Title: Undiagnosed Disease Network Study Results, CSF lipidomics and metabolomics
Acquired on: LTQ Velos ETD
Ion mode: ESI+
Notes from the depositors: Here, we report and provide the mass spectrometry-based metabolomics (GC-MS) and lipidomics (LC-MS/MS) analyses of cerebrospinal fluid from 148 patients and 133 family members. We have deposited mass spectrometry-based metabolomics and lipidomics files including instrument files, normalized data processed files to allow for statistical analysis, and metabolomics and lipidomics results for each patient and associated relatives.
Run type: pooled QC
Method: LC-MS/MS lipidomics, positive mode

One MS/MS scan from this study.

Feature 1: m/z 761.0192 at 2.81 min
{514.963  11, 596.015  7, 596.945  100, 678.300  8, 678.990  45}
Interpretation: Likely salt cluster ion: C18H27O18Na10+. A better scan would help confirm this.
